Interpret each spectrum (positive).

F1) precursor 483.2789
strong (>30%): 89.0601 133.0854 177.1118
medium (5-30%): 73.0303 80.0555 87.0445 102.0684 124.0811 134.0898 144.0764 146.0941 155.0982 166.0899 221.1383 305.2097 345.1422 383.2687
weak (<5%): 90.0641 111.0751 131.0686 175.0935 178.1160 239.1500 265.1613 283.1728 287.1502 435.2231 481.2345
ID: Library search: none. No confident formula. Low-mass fragments fit 144.0764 C5H10N3O2+, 89.0601 C4H9O2+, 87.0445 C4H7O2+. Often a marker: 89.0601 (polyethylene glycol unit); isomers are possible. Retention 3.9 min.

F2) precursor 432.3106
strong (>30%): 107.0852 [C8H11+] 133.1008 [C10H13+] 147.1158 [C11H15+] 149.0585 [C9H9O2+] 321.2567 [C24H33+] 339.2678 [C24H35O+] 414.3007 [C26H40NO3+]
medium (5-30%): 105.0694 [C8H9+] 119.0856 [C9H11+] 121.1010 [C9H13+] 131.0852 [C10H11+] 135.1159 [C10H15+] 145.0999 149.1323 [C11H17+] 158.0796 159.1156 [C12H15+] 161.1310 173.1305 175.1459 201.1621 211.1464 213.1625 [C16H21+] 215.1784 [C16H23+] 225.1622 229.1582 [C16H21O+] 245.1874 340.2710 415.3045
ID: [M+H-H2O]+ of C26H43NO5; best candidate, uncertain: glycodeoxycholic acid, CC(CCC(=O)NCC(=O)O)C1CCC2C3CCC4CC(O)CCC4(C)C3CC(O)C12C. Likely class: Steroids and steroid derivatives. Retention 4.8 min.
Structure candidates for C26H43NO5 [M+H-H2O]+, most likely first: glycodeoxycholic acid, CC(CCC(=O)NCC(=O)O)C1CCC2C3CCC4CC(O)CCC4(C)C3CC(O)C12C 0.57; Glycoursodeoxycholic acid, CC(CCC(=O)NCC(=O)O)C1CCC2C3C(O)CC4CC(O)CCC4(C)C3CCC12C 0.07; other 0.36

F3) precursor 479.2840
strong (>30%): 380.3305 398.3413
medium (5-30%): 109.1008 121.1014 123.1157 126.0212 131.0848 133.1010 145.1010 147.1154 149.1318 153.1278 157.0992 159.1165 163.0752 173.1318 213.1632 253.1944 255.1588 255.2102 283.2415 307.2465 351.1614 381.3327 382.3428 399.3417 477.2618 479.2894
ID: Best ion formula, uncertain: C24H39N4O6+. This spectrum alone may not be enough to confirm it. Much of the strong signal is not assigned to this ion. Retention 4.4 min.

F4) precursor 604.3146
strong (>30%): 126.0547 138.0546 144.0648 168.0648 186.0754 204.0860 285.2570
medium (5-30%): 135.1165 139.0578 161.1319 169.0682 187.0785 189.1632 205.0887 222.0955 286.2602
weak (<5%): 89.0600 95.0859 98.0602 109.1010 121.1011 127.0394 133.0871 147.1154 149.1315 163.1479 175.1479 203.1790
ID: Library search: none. Formula candidates: C29H50NO10S+ (score 0.33, explains 89%). Low-mass fragments fit 161.1319 C12H17+, 144.0648 C6H10NO3+, 138.0546 C7H8NO2+, 135.1165 C10H15+, 126.0547 C6H8NO2+. Retention 4.1 min.

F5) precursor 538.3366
strong (>30%): 126.0546 [C6H8NO2+] 138.0544 [C7H8NO2+] 144.0653 [C6H10NO3+] 168.0650 [C8H10NO3+] 186.0758 [C8H12NO4+] 204.0856 [C8H14NO5+]
medium (5-30%): 139.0572 161.1319 [C12H17+] 205.0878 281.2254 [C21H29+] 299.2367 [C21H31O+]
weak (<5%): 96.0441 127.0575 133.0882 136.9214 145.0677 154.9316 159.1157 [C12H15+] 169.0673 171.1157 173.1323 187.0792 189.1273 [C13H17O+] 190.9538 199.1488 282.2290 300.2406 491.1976
ID: C29H48NO8+; most likely C29H47NO8 as [M+H]+. No structure assigned. Retention 4.2 min.

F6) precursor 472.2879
strong (>30%): 89.0601 [C4H9O2+] 133.0854 [C6H13O3+]
medium (5-30%): 73.0298 80.0553 87.0447 [C4H7O2+] 95.0506 102.0680 103.0365 111.0773 114.0547 [C5H8NO2+] 119.0870 124.0815 131.0717 134.0892 142.0480 145.0991 146.0932 155.0997 157.0990 159.1171 [C12H15+] 173.0960 [C12H13O+] 177.1122 [C8H17O4+] 345.1771 [C16H27NO7+•] 346.1806 372.2488 469.2573 470.2204 470.2998
ID: Best ion formula, uncertain: C24H42NO8+. A better scan would help confirm this. Retention 3.9 min.

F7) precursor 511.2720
strong (>30%): 133.1007 [C10H13+] 145.1008 [C11H13+] 157.1011 [C12H13+] 159.1162 [C12H15+] 211.1476 [C16H19+] 253.1944 [C19H25+] 351.1620 [C19H27O4S+] 395.2939
medium (5-30%): 107.0857 [C8H11+] 109.1009 [C8H13+] 121.1012 [C9H13+] 131.0854 [C10H11+] 135.1161 [C10H15+] 143.0850 [C11H11+] 147.1160 [C11H15+] 161.1320 [C12H17+] 171.1152 183.1161 [C14H15+] 185.1327 [C14H17+] 197.1322 [C15H17+] 199.1470 [C15H19+] 213.1631 [C16H21+] 239.1790 [C18H23+] 254.1985 255.2095 [C19H27+] 352.1637 396.2965 413.3031 [C27H41O3+]
ID: C27H43O7S+; most likely C27H42O7S as [M+H]+. No structure assigned. Likely class: Steroids and steroid derivatives. Retention 4.5 min.

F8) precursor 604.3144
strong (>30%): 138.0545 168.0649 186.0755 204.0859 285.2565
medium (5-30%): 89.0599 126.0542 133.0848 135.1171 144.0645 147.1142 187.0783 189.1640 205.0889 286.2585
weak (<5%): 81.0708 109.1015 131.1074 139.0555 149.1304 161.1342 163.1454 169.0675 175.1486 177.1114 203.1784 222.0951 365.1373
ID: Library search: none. No confident formula. Low-mass fragments fit 135.1171 C10H15+, 89.0599 C4H9O2+. Retention 4.2 min.

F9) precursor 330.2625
strong (>30%): 149.0592 [C9H9O2+] 158.1532 [C9H20NO+]
medium (5-30%): 105.0323 107.0872 109.1011 [C8H13+] 150.0634 152.1068 [C9H14NO+] 170.1161 209.0597
weak (<5%): 81.0705 83.0848 93.0676 95.0878 97.0979 119.0860 125.0935 135.0773 145.0999 147.1158 153.0910 [C9H13O2+] 157.0951 159.1564 163.1115 [C11H15O+] 184.1323 188.1052 188.1283 [C9H18NO3+] 219.1748 297.2216
ID: Best ion formula, uncertain: C18H36NO4+. Retention 4.6 min.

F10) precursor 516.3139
strong (>30%): 89.0599 [C4H9O2+] 133.0855 [C6H13O3+] 299.2365
medium (5-30%): 73.0294 80.0556 95.0868 102.0675 109.1001 [C8H13+] 111.0742 122.0268 124.0811 126.0195 135.1185 145.0999 146.0931 147.1148 149.1318 [C11H17+] 155.0992 159.1163 [C12H15+] 161.1315 [C12H17+] 177.1120 [C8H17O4+] 189.1238 199.1474 [C15H19+] 281.2256 [C21H29+] 283.2414 [C21H31+] 403.2312 [C20H35O8+] 420.2447 462.2711
ID: Best ion formula, uncertain: C26H46NO9+. A better scan would help confirm this. Retention 4.0 min.

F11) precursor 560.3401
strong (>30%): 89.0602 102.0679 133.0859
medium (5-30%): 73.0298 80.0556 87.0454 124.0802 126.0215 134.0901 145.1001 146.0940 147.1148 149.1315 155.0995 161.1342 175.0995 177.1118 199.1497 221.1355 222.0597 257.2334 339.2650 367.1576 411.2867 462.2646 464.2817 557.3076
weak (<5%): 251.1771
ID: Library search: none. No confident formula. Low-mass fragments fit 149.1315 C11H17+, 133.0859 C6H13O3+, 89.0602 C4H9O2+. Often a marker: 133.0859 (polyethylene glycol unit), 89.0602 (polyethylene glycol unit); isomers are possible. Retention 4.0 min.

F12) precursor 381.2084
strong (>30%): 95.0863 [C7H11+] 133.1012 [C10H13+] 187.1466 189.1632 [C14H21+] 283.2409 [C21H31+]
medium (5-30%): 79.0561 93.0698 [C7H9+] 105.0698 [C8H9+] 107.0858 [C8H11+] 109.1023 119.0850 [C9H11+] 121.1010 [C9H13+] 131.0860 [C10H11+] 135.1160 [C10H15+] 145.1001 [C11H13+] 147.1167 [C11H15+] 149.1313 [C11H17+] 157.0999 [C12H13+] 159.1160 [C12H15+] 161.1324 [C12H17+] 173.1314 [C13H17+] 175.1475 [C13H19+] 177.1647 190.1652 201.1636 [C15H21+] 213.1631 [C16H21+] 227.1798 [C17H23+] 381.2086
ID: Best ion formula, uncertain: C21H33O4S+. Likely class: Steroids and steroid derivatives. Retention 4.2 min.

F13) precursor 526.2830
strong (>30%): 428.3152 [C27H42NO3+] 429.3179 526.2827 [C27H44NO7S+ precursor]
medium (5-30%): 382.3098 [C26H40NO+] 383.3134 446.3268 [C27H44NO4+]
weak (<5%): 400.3202 [C26H42NO2+] 430.3217 447.3310 480.2755
ID: Best ion formula, uncertain: C27H44NO7S+. Retention 4.1 min.

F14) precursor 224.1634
strong (>30%): 134.0959 [C9H12N+]
medium (5-30%): 93.0710 96.0441 [C5H6NO+] 107.0869 117.0694 [C9H9+] 119.0756 121.0906 132.0788 135.1002 138.0565 144.0641 146.0957 [C10H12N+]
weak (<5%): 120.0816 188.1409
ID: Best ion formula, uncertain: C13H22NO2+. This spectrum alone may not be enough to confirm it. Retention 4.6 min.

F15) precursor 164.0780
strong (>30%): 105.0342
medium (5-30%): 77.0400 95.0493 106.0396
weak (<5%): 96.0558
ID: Best ion formula, uncertain: C10H11O2+. The selected precursor is its M+1 isotope peak. Retention 4.5 min.

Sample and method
Source: Homo sapiens
Instrument: maXis
Study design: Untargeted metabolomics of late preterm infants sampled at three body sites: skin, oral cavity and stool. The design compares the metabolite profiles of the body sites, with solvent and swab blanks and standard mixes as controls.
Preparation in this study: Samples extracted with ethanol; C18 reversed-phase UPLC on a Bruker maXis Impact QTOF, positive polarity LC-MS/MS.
Method: C18 RP-UPLC maXis Impact positive mode
Clinical group: healthy late preterm infant
Material: feces
Tags: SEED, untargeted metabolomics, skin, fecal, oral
